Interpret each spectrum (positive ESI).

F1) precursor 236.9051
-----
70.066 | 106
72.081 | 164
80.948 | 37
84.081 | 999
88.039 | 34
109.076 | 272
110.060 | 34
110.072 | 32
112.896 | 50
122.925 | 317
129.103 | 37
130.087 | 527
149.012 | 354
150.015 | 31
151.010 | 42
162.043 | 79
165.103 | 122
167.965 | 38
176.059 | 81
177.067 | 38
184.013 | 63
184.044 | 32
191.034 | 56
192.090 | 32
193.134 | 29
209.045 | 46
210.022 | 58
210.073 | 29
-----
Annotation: No confident formula. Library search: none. It comes off at 0.2 min.

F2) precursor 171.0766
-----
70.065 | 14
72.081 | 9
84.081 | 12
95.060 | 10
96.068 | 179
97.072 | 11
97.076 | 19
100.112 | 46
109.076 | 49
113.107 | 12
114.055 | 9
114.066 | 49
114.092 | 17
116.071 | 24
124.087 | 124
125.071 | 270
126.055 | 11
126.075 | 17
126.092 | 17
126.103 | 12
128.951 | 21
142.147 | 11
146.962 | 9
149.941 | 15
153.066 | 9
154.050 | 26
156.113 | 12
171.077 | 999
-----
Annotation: Mass differences fit CH2O2 to 125.071. Assigned ions: 154.050 C7H8NO3+, 125.071 C6H9N2O+, 116.071 C5H10NO2+, 109.076 C6H9N2+, 97.076 C5H9N2+, 70.065 C4H8N+. [M+H]+ of C7H10N2O3; best candidate, uncertain: 1-methyl-5-imidazolelactic acid, Cn1cncc1CC(O)C(=O)O. Likely class: Azoles. It comes off at 0.3 min.
Ranked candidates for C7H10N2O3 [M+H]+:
- 1-methyl-5-imidazolelactic acid, Cn1cncc1CC(O)C(=O)O: 61%
- other: 39%

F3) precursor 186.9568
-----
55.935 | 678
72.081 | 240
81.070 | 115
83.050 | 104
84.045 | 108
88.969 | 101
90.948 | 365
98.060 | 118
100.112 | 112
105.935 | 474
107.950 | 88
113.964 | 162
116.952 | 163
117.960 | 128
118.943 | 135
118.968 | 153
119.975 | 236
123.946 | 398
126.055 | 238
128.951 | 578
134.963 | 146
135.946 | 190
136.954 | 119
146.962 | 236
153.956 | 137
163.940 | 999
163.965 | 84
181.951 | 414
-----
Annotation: Likely inorganic or metal-containing ion. It comes off at 0.1 min.

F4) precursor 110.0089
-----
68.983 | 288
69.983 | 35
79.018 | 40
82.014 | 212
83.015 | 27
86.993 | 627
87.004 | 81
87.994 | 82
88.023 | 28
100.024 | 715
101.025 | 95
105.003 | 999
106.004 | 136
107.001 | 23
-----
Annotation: Probably not a sample metabolite as such: magnesium adduct ion, MgC3H4NO2+. It comes off at 0.2 min.

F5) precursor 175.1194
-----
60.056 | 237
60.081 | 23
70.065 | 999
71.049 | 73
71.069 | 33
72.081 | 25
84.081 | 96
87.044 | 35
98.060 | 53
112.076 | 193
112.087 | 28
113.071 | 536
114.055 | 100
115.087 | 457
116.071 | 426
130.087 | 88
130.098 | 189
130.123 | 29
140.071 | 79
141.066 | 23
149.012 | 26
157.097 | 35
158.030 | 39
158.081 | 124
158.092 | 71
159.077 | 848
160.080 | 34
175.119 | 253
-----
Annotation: Mass differences fit CH3NO to 130.098. Fragment formulas: 115.087 C5H11N2O+, 113.071 C5H9N2O+, 70.065 C4H8N+. Likely Arginine, NC(N)=NCCCC(N)C(=O)O (C6H14N4O2, [M+H]+). Likely class: Carboxylic acids and derivatives. It comes off at 0.2 min.
Ranked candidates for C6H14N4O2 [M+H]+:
- Arginine, NC(N)=NCCCC(N)C(=O)O: 90%
- other: 10%

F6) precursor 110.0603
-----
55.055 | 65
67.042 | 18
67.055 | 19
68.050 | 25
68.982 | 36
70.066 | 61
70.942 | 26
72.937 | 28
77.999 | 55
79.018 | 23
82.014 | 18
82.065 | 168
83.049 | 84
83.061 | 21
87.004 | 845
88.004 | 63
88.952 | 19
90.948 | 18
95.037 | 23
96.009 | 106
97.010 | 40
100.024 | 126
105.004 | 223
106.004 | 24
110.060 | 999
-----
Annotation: Mass differences fit CO to 82.065. Best ion formula, uncertain: C6H8NO+. This scan alone may not settle the call. Much of the strong signal is not assigned to this ion. It comes off at 0.1 min.

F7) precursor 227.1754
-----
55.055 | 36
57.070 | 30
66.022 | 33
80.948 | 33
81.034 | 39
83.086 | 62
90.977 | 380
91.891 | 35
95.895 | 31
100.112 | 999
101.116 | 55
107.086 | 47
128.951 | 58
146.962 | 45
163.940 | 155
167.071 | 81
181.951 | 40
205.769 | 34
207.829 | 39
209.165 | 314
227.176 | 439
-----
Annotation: Mass differences fit H2O to 209.165. Fragment formulas: 209.165 C12H21N2O+, 107.086 C8H11+, 100.112 C6H14N+, 83.086 C6H11+. Best ion formula, uncertain: C12H23N2O2+. It comes off at 0.1 min.
Ranked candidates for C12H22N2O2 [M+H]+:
- 1,8-diazacyclotetradecane-2,7-dione, O=C1CCCCC(=O)NCCCCCCN1: 24%
- other: 76%

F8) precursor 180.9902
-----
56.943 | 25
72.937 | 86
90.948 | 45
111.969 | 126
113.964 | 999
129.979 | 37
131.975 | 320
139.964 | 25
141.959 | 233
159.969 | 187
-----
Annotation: Likely inorganic or metal-containing ion. It comes off at 0.2 min.

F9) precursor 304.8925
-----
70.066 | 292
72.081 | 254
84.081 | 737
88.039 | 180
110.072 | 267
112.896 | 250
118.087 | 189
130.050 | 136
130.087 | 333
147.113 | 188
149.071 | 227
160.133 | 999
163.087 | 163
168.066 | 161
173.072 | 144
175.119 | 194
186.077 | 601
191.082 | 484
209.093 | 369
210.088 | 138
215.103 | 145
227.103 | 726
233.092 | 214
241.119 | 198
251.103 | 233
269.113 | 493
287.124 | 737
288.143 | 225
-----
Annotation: Likely inorganic or metal-containing ion. This scan alone may not settle the call. It comes off at 0.2 min.

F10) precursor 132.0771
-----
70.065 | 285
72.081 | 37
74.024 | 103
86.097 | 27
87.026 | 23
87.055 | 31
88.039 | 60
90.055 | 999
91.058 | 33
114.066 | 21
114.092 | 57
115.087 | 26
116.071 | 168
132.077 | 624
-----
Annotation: Assigned ions: 90.055 C3H8NO2+, 88.039 C3H6NO2+, 74.024 C2H4NO2+. Likely Creatine, CN(CC(=O)O)C(=N)N (C4H9N3O2, [M+H]+). Likely class: Carboxylic acids and derivatives. It comes off at 0.3 min.
Ranked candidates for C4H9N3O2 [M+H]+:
- Creatine, CN(CC(=O)O)C(=N)N: 87%
- other: 13%

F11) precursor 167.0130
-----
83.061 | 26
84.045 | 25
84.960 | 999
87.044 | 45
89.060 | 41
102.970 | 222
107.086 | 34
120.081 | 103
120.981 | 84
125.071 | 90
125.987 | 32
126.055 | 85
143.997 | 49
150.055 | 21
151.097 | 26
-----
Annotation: Probably not a sample metabolite as such: calcium adduct ion, CaC5H7N2O2+. It comes off at 0.1 min.

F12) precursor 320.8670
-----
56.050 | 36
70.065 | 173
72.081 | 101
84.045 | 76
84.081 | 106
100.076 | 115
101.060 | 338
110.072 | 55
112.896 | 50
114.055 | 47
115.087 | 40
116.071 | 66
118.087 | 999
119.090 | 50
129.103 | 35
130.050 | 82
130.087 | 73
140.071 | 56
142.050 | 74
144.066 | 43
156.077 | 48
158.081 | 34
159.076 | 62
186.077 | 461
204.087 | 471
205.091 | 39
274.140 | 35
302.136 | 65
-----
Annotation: Likely inorganic or metal-containing ion. This scan alone may not settle the call. It comes off at 0.3 min.

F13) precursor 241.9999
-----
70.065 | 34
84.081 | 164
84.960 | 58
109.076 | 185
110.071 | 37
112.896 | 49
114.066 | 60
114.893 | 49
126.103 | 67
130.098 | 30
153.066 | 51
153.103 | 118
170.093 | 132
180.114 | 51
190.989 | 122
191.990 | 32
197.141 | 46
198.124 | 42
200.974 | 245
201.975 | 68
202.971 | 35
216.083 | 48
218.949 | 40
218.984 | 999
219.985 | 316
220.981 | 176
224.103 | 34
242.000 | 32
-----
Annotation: Likely inorganic or metal-containing ion. This scan alone may not settle the call. It comes off at 0.2 min.

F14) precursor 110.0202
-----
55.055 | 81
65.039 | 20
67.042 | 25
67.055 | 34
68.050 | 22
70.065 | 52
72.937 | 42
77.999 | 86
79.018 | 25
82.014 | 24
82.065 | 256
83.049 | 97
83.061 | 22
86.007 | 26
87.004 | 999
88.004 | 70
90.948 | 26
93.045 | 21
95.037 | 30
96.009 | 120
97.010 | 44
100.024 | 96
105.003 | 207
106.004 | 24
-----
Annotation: Probably not a sample metabolite as such: magnesium adduct ion, MgC2H4N3O+. It comes off at 0.1 min.

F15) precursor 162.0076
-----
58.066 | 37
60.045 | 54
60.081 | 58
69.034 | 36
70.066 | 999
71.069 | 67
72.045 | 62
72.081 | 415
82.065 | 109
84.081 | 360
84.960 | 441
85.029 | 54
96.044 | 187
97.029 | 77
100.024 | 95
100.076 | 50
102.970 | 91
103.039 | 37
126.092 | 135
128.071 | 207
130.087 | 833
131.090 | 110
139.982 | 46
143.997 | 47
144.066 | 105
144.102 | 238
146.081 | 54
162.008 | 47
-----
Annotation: Probably not a sample metabolite as such: magnesium adduct ion, MgC3H8NO3S+. This scan alone may not settle the call. It comes off at 0.2 min.

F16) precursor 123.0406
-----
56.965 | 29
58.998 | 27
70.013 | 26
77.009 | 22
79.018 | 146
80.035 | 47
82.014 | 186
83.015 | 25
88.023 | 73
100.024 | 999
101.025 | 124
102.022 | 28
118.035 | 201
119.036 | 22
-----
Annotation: Probably not a sample metabolite as such: magnesium adduct ion, MgC4H7N2O+. This scan alone may not settle the call. It comes off at 0.2 min.

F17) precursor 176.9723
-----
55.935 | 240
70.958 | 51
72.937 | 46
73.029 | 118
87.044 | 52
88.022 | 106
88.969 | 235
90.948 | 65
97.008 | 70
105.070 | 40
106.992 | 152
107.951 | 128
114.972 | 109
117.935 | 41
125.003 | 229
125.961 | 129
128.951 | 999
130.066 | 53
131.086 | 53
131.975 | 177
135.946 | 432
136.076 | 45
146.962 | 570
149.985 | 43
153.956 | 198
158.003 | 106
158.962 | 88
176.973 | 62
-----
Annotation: Likely inorganic or metal-containing ion. It comes off at 0.1 min.

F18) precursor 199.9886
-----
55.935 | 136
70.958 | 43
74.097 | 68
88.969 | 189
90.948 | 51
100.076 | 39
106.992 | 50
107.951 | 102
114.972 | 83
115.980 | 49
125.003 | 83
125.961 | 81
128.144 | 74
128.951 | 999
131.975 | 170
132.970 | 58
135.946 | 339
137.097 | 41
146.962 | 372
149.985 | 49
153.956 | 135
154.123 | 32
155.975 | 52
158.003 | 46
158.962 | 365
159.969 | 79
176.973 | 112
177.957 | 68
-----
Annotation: Likely inorganic or metal-containing ion. It comes off at 0.1 min.

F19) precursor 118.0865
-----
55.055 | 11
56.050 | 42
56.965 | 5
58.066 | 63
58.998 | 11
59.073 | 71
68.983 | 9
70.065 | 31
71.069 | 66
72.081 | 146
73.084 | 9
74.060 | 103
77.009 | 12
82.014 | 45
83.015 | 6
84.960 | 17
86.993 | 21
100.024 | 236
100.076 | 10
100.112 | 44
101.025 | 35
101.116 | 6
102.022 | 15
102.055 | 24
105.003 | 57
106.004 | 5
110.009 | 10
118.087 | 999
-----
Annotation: Mass differences fit CH2O2 to 72.081, C2H4O2 to 58.066. Peaks explained: 74.060 C3H8NO+, 72.081 C4H10N+, 58.066 C3H8N+. Ion formula C5H12NO2+; adduct and structure open. It comes off at 0.2 min.

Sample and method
Organism or sample type: Homo sapiens
MS platform: Q Exactive
Preparation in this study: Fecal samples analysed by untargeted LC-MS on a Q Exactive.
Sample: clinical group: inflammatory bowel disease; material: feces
Project: IBD Stool Samples Metabolomics
Keywords: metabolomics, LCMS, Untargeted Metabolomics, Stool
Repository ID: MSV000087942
